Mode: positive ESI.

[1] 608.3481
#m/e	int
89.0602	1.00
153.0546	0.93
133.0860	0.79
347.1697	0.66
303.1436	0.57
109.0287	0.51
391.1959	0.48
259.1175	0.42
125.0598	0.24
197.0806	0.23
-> By mass alone: 153.0546 C8H9O3+, 133.0860 C6H13O3+, 89.0602 C4H9O2+. Often a marker: 133.0860 (polyethylene glycol unit), 89.0602 (polyethylene glycol unit); isomers are possible. No formula scored well. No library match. Elutes at 130 s.

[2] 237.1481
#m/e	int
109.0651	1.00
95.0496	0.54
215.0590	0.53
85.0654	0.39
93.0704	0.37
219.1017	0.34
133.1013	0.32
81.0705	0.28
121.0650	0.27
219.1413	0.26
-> By mass alone: 109.0651 C7H9O+, 95.0496 C6H7O+, 85.0654 C5H9O+. No formula scored well. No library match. Elutes at 147 s.

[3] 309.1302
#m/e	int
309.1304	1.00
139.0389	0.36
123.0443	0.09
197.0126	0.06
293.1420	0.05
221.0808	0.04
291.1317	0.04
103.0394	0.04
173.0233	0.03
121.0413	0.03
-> Best ion formula, uncertain: C14H22NaO6+. This ion alone may not settle the call. (p = 0.78). Elutes at 103 s.

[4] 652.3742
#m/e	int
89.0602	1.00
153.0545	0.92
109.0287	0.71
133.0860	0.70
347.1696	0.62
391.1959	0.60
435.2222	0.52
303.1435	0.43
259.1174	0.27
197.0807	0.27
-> By mass alone: 153.0545 C8H9O3+, 109.0287 C6H5O2+, 89.0602 C4H9O2+. Often a marker: 89.0602 (polyethylene glycol unit); isomers are possible. No formula scored well. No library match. Elutes at 137 s.

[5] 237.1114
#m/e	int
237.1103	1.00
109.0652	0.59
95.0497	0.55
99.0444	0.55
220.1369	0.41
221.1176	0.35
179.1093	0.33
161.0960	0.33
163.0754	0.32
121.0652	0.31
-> Tentative formulas, best first: C13H17O4+ (score 0.87, explains 89%). Top candidate: [M+H]+ of C13H16O4. Assuming C13H17O4+: assigned ions: 109.0652 C7H9O+, 99.0444 C5H7O2+, 95.0497 C6H7O+. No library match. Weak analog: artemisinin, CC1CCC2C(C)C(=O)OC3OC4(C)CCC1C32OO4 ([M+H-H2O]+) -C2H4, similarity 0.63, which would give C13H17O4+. Elutes at 121 s.

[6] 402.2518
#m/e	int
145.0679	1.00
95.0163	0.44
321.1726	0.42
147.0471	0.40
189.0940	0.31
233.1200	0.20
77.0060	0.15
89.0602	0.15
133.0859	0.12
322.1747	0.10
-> By mass alone: 133.0859 C6H13O3+, 89.0602 C4H9O2+. No formula scored well. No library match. Elutes at 132 s.

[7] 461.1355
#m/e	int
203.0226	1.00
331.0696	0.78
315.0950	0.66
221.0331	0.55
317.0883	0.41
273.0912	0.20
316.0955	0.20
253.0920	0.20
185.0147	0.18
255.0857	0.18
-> Tentative formulas, best first: C20H26N2NaO7S+ (score 0.22, explains 96%). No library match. Elutes at 54 s.

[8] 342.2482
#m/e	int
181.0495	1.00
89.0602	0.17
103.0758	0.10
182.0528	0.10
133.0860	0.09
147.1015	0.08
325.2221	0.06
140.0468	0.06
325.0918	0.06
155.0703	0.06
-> Fragment formulas: 325.2221 C15H33O7+, 155.0703 C8H11O3+, 147.1015 C7H15O3+, 133.0860 C6H13O3+, 103.0758 C5H11O2+, 89.0602 C4H9O2+. Likely formula C15H32O7 ([M+NH4]+, ion C15H36NO7+). Elutes at 148 s.

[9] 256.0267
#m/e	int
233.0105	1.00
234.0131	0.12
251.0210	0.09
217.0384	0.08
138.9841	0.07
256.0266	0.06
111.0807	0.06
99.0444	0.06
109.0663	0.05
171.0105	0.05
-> Reads as iron adduct ion (FeC9H14NO4+). (p = 0.76). Elutes at 108 s.

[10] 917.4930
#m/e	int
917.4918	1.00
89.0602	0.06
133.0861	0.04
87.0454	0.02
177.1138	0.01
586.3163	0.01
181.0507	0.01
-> By mass alone: 133.0861 C6H13O3+, 89.0602 C4H9O2+. Often a marker: 133.0861 (polyethylene glycol unit), 89.0602 (polyethylene glycol unit); isomers are possible. No formula scored well. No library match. Elutes at 171 s.

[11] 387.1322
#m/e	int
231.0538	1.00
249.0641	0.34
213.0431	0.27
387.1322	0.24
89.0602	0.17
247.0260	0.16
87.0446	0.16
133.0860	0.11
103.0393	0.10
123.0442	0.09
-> By mass alone: 133.0860 C6H13O3+, 89.0602 C4H9O2+, 87.0446 C4H7O2+. Often a marker: 89.0602 (polyethylene glycol unit); isomers are possible. No formula scored well. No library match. Elutes at 144 s.

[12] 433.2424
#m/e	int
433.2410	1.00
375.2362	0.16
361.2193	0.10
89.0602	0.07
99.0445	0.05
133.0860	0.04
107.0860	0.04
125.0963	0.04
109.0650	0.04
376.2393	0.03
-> By mass alone: 133.0860 C6H13O3+, 99.0445 C5H7O2+, 89.0602 C4H9O2+. Often a marker: 133.0860 (polyethylene glycol unit), 89.0602 (polyethylene glycol unit); isomers are possible. No formula scored well. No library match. Elutes at 189 s.

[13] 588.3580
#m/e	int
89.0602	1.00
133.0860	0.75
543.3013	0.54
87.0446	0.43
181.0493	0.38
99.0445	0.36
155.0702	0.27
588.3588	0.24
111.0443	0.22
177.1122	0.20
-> Neutral losses: C2H7N to 543.3013. Peaks explained: 543.3013 C24H47O13+, 181.0493 C9H9O4+, 133.0860 C6H13O3+, 99.0445 C5H7O2+, 89.0602 C4H9O2+, 87.0446 C4H7O2+. Likely formula C26H50O13 ([M+NH4]+, ion C26H54NO13+). (p = 0.88). Elutes at 142 s.

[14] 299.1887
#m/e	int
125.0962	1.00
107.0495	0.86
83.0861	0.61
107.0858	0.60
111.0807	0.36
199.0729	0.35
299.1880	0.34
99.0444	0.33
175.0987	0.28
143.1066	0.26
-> By mass alone: 107.0858 C8H11+, 107.0495 C7H7O+, 83.0861 C6H11+. No formula scored well. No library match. Elutes at 197 s.

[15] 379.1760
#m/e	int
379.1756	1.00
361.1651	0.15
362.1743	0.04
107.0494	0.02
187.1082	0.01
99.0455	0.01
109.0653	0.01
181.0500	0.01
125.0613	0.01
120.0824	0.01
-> Neutral losses: H2O to 361.1651. By mass alone: 109.0653 C7H9O+, 107.0494 C7H7O+. No formula scored well. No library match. Elutes at 133 s.

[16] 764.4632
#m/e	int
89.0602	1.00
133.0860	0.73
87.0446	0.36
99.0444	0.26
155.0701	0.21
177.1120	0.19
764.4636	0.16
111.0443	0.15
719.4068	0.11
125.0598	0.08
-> Neutral losses: C2H7N to 719.4068. By mass alone: 133.0860 C6H13O3+, 89.0602 C4H9O2+, 87.0446 C4H7O2+. Often a marker: 133.0860 (polyethylene glycol unit), 89.0602 (polyethylene glycol unit); isomers are possible. No formula scored well. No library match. Elutes at 157 s.

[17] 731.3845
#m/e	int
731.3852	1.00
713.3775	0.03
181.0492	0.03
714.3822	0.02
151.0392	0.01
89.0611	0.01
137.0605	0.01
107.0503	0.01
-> Tentative formulas, best first: C36H59O15+ (score 0.88, explains 79%). Top candidate: [M+H]+ of C36H58O15. Assuming C36H59O15+: assigned ions: 713.3775 C36H57O14+, 181.0492 C9H9O4+. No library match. Elutes at 169 s.

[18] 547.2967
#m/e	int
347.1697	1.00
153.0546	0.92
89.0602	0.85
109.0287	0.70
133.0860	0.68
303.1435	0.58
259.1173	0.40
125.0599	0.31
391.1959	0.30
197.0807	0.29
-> Best ion formula, uncertain: C23H47O14+. This ion alone may not settle the call. (p = 0.74). Elutes at 127 s.

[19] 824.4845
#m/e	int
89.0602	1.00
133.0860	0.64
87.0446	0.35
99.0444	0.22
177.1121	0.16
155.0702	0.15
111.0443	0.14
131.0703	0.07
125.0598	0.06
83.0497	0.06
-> Best ion formula, uncertain: C36H74NO19+. (p = 0.59). Elutes at 164 s.
Chance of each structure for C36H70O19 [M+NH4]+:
- 0.09 OCCOCCOCCOCCOCCOCCOCCOCCOC1COC2C(OCCOCCOCCOCCOCCOCCOCCO)COC12 (in silico)
- 0.03 OCCOCCOCCOCCOCCOCCOCCOCCOCCOC1COC2C(OCCOCCOCCOCCOCCOCCO)COC12 (in silico)
- 0.88 other

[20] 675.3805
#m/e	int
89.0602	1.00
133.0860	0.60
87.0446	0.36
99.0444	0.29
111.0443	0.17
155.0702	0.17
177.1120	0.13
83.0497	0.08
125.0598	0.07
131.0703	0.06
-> Assigned ions: 155.0702 C8H11O3+, 133.0860 C6H13O3+, 111.0443 C6H7O2+, 99.0444 C5H7O2+, 89.0602 C4H9O2+, 87.0446 C4H7O2+. Best ion formula, uncertain: C30H59O16+. (p = 0.72). Elutes at 153 s.

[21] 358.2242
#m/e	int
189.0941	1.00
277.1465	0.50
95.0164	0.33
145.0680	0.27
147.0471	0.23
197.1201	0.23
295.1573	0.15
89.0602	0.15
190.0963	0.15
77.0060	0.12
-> By mass alone: 89.0602 C4H9O2+. Often a marker: 89.0602 (polyethylene glycol unit); isomers are possible. No formula scored well. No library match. Elutes at 123 s.

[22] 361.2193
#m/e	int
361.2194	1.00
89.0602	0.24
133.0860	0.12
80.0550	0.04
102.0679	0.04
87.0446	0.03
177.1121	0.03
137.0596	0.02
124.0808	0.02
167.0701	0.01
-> Likely formula C16H34O7 ([M+Na]+, ion C16H34NaO7+). This ion alone may not settle the call. (p = 0.71). Elutes at 162 s.

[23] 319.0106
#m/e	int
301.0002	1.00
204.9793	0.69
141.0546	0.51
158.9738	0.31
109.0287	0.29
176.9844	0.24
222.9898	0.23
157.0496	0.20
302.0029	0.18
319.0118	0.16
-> Neutral losses: H2O to 301.0002. By mass alone: 141.0546 C7H9O3+, 109.0287 C6H5O2+. No formula scored well. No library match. Elutes at 33 s.

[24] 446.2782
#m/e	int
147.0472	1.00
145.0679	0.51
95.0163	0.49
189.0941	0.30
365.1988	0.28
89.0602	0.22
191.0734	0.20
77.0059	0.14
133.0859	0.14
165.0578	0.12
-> By mass alone: 133.0859 C6H13O3+, 89.0602 C4H9O2+. Often a marker: 89.0602 (polyethylene glycol unit); isomers are possible. No formula scored well. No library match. Elutes at 139 s.

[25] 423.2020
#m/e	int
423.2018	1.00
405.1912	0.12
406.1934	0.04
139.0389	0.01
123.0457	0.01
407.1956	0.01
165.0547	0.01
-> Neutral losses: H2O to 405.1912. Best ion formula, uncertain: C22H31O8+. This scan alone may not settle the call. (p = 0.61). Elutes at 139 s.
Chance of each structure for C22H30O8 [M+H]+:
- 0.30 5,5'-Dimethoxysecoisolariciresinol, COc1cc(CC(CO)C(CO)Cc2cc(OC)c(O)c(OC)c2)cc(OC)c1O
- 0.70 other

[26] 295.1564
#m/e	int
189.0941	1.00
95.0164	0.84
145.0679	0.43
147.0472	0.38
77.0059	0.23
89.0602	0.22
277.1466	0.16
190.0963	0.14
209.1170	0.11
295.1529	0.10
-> Neutral losses: H2O to 277.1466. Tentative formulas, best first: C13H27O5S+ (score 0.74, explains 92%). Top candidate: [M+H]+ of C13H26O5S. Assuming C13H27O5S+: peaks explained: 189.0941 C9H17O2S+, 145.0679 C7H13OS+, 95.0164 C2H7O2S+. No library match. Elutes at 123 s.

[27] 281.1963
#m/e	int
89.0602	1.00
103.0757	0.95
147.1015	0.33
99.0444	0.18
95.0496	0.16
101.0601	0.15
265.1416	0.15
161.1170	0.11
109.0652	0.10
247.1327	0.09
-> Peaks explained: 147.1015 C7H15O3+, 103.0757 C5H11O2+, 101.0601 C5H9O2+, 99.0444 C5H7O2+, 95.0496 C6H7O+, 89.0602 C4H9O2+. Likely formula C13H28O6 ([M+H]+, ion C13H29O6+). (p = 0.78). Elutes at 138 s.

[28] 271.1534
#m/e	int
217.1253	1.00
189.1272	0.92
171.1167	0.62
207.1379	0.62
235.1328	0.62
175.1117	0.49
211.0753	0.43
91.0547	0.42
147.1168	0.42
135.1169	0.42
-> Neutral losses: 2 H2O to 235.1328, CH2O2 + H2O to 207.1379. Peaks explained: 189.1272 C13H17O+, 171.1167 C13H15+. Likely formula C14H22O5 ([M+H]+, ion C14H23O5+). (p = 0.90). Elutes at 203 s.

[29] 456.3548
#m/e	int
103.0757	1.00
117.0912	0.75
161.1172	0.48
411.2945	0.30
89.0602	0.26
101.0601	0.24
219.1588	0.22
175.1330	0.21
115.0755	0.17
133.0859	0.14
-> By mass alone: 161.1172 C8H17O3+, 117.0912 C6H13O2+, 103.0757 C5H11O2+. No formula scored well. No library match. Elutes at 198 s.

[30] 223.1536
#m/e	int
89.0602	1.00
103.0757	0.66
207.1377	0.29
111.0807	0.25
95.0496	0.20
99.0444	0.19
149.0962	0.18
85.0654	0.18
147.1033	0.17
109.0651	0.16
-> Main product ions: 111.0807 C7H11O+, 103.0757 C5H11O2+, 89.0602 C4H9O2+. Best ion formula, uncertain: C10H23O5+. (p = 0.86). Elutes at 105 s.
Chance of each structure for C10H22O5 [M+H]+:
- 0.26 Tetraglyme, COCCOCCOCCOCCOC
- 0.74 other

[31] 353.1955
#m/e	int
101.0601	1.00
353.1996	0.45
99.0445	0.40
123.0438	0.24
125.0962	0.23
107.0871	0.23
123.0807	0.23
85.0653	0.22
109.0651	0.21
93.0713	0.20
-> Fragment formulas: 123.0438 C7H7O2+, 109.0651 C7H9O+, 101.0601 C5H9O2+, 99.0445 C5H7O2+, 85.0653 C5H9O+. Best ion formula, uncertain: C19H29O6+. (p = 0.83). Elutes at 193 s.

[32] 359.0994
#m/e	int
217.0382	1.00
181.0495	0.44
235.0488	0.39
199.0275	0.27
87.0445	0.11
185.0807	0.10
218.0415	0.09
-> By mass alone: 87.0445 C4H7O2+. Tentative formulas, best first: C14H20N2O7P+ (score 0.13, explains 92%). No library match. Elutes at 107 s.

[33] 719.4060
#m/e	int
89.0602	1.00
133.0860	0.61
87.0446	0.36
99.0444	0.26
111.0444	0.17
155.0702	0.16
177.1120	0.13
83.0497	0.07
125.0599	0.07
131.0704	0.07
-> Best ion formula, uncertain: C32H63O17+. This ion alone may not settle the call. (p = 0.85). Elutes at 157 s.

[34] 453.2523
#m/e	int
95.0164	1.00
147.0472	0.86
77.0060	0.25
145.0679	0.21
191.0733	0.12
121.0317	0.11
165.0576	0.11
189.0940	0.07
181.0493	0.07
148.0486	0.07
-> Tentative formulas, best first: C22H37N4O4S+ (score 0.14, explains 91%). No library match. Elutes at 149 s.

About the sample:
Listed for the study as a whole: Homo sapiens, environmental samples
Mass spectrometer: Orbitrap (Q-Exactive)
Preparation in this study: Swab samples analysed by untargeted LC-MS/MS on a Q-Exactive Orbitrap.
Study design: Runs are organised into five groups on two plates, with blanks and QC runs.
Material: swab
Accession: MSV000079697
